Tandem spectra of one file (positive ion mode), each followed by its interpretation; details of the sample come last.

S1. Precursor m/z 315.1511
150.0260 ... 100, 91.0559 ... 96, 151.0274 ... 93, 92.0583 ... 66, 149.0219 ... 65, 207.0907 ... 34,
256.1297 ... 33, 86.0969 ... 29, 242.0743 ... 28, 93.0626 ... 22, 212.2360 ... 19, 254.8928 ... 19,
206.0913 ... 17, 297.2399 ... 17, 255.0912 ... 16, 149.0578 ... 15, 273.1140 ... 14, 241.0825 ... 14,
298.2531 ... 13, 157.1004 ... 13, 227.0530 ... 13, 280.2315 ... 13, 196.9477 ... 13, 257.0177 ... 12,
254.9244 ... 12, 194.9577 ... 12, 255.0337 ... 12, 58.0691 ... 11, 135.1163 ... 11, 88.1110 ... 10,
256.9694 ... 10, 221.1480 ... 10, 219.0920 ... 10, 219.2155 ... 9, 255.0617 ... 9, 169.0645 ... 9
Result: Low-mass fragments fit 157.1004 C12H13+, 135.1163 C10H15+, 88.1110 C5H14N+, 86.0969 C5H12N+. Often a marker: 86.0969 (leucine or isoleucine immonium); isomers are possible. Observed at 1.1 min.

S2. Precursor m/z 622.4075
622.4070 ... 100 <precursor>, 184.0721 ... 24 <C5H15NO4P+>, 562.3171 ... 3, 506.2863 ... 3 <C24H45NO8P+ loss of C7H16O>, 503.2372 ... 1, 459.2148 ... 1,
104.1068 ... 1, 620.4424 ... 1, 447.2239 ... 1, 125.0004 ... 1, 562.2023 ... 1, 620.4081 ... 1
Result: C31H61NO9P+; most likely C31H60NO9P as [M+H]+. No structure assigned. Observed at 2.5 min.

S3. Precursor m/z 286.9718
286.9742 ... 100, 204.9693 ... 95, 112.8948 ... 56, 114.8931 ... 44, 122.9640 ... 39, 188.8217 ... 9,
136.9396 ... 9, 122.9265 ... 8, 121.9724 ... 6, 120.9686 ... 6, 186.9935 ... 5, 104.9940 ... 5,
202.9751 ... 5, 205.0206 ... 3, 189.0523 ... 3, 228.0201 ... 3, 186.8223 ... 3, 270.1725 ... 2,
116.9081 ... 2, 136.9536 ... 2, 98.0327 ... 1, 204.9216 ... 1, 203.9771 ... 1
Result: Likely inorganic or metal-containing ion. Observed at 0.4 min.

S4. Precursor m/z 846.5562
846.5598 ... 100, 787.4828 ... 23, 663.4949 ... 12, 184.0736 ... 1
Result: Ion formula probably C46H82NNaO9P+. A better scan would help confirm this. Observed at 4.9 min.

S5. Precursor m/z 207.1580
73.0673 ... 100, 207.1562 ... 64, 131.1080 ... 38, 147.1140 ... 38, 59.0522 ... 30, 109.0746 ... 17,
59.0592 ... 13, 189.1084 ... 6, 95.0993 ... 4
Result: Ion formula probably C10H23O4+. A better scan would help confirm this. Observed at 0.4 min.

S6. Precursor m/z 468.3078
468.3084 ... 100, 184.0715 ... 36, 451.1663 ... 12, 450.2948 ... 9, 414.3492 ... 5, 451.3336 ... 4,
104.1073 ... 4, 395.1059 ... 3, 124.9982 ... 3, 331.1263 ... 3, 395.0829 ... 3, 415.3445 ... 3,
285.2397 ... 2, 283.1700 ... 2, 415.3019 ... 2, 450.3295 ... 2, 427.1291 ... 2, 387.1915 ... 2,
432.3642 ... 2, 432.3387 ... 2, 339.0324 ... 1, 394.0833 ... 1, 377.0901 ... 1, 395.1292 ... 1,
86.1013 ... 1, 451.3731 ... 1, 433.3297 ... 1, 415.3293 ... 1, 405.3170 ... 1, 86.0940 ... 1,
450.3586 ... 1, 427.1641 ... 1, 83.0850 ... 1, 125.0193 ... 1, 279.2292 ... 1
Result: Ion formula C22H47NO7P+; adduct and structure open. A better scan would help confirm this. Observed at 0.9 min.

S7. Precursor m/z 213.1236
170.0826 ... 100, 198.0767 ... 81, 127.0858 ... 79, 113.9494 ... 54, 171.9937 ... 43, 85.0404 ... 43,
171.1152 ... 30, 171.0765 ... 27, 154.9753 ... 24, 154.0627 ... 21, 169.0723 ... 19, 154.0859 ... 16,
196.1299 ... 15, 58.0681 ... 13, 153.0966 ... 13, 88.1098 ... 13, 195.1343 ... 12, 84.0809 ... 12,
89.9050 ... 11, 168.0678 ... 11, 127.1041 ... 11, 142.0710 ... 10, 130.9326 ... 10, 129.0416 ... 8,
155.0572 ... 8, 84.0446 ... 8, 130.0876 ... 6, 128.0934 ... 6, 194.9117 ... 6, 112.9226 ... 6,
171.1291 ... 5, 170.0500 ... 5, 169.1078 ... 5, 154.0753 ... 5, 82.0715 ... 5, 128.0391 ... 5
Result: C10H17N2O3+; most likely C10H16N2O3 as [M+H]+. No structure assigned. Observed at 0.2 min.

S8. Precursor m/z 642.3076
642.3063 ... 100 <precursor>, 582.2915 ... 20, 343.1950 ... 13 <C24H25NO+•>, 526.2495 ... 6 <C37H34O3+•>, 479.1930 ... 6 <C27H29NO7+•>, 523.2008 ... 4 <C32H29NO6+•>,
598.2706 ... 4, 526.2719 ... 3 <C37H36NO2+ loss of CH8O6>, 582.2530 ... 2, 296.0663 ... 2 <C17H12O5+•>, 104.1078 ... 2 <C5H14NO+>, 399.2260 ... 2,
463.1963 ... 1, 589.4398 ... 1, 583.3073 ... 1 <C37H43O6+ loss of CHNO2>, 542.3234 ... 1 <C35H44NO4+ loss of C3O4>, 539.1923 ... 1, 477.1817 ... 1,
518.1685 ... 1, 282.0662 ... 1, 162.9500 ... 1, 206.0465 ... 1, 625.2423 ... 1, 607.5013 ... 1,
582.2415 ... 1, 479.2184 ... 1
Result: Ion formula probably C38H44NO8+. This ion alone may not settle the call. Observed at 1.3 min.

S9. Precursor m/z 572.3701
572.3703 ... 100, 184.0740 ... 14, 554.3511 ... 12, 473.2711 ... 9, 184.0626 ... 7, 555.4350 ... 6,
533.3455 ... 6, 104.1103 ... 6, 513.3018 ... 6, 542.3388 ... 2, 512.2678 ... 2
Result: Probably LPC 22:4, C30H54NO7P, as [M+H]+. Observed at 1.9 min.

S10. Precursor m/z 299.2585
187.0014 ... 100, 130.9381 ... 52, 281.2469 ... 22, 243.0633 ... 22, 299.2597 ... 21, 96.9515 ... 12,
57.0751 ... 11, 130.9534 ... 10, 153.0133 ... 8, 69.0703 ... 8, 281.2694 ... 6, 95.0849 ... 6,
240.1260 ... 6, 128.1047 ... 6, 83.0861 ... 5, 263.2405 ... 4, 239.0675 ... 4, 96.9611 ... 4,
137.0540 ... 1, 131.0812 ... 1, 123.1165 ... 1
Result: Ion formula probably C18H35O3+. The call may need more than this one scan. Some main peaks are unassigned, so the spectrum may be mixed. Observed at 1.9 min.

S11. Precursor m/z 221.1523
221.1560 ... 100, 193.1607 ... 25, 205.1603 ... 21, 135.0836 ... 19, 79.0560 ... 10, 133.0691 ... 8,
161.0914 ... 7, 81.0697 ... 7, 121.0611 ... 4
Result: Low-mass fragments fit 81.0697 C6H9+. Observed at 3.5 min.

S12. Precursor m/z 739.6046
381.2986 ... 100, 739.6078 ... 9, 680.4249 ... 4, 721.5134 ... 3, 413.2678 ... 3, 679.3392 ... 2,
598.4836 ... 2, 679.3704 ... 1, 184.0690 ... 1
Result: Ion formula probably C42H84NaO8+. Observed at 3.7 min.

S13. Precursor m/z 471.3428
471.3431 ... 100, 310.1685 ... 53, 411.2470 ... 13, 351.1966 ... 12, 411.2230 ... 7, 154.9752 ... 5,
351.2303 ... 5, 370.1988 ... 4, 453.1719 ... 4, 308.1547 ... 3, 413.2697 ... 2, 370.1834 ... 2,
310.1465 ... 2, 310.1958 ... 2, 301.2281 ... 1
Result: Ion formula probably C28H48NaO4+. This ion alone may not settle the call. Observed at 2.2 min.

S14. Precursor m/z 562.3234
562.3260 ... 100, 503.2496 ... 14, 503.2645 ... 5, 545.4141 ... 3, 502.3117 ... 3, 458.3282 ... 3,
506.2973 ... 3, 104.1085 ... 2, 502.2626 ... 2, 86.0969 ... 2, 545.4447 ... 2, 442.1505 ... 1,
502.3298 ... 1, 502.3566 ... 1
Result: Neutral losses: C3H9N to 503.2496. Low-mass fragments fit 86.0969 C5H12N+. Observed at 2.3 min.

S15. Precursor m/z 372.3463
372.3463 ... 100 <precursor>, 311.2952 ... 24 <C20H39O2+ loss of C2H7NO>, 355.1084 ... 12, 88.0770 ... 7, 106.0856 ... 2 <C4H12NO2+>, 70.0674 ... 2,
355.3311 ... 1, 337.3015 ... 1, 355.2088 ... 1, 83.0873 ... 1, 69.0690 ... 1, 88.1123 ... 1,
323.2884 ... 1, 57.0727 ... 1, 129.0540 ... 1
Result: Ion formula probably C22H46NO3+. The call may need more than this one scan. Observed at 3.7 min.

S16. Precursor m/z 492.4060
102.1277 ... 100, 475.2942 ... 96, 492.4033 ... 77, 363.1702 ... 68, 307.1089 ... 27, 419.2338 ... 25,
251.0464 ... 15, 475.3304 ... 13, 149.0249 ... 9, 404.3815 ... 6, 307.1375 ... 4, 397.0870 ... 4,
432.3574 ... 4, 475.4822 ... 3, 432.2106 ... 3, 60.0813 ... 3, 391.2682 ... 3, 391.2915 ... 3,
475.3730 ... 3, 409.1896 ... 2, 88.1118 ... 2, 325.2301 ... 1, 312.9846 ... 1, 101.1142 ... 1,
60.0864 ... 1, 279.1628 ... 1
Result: Ion formula probably C30H54NO4+. The call may need more than this one scan. Observed at 2.9 min.

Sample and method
Species: Homo sapiens
This injection: material: plasma
Data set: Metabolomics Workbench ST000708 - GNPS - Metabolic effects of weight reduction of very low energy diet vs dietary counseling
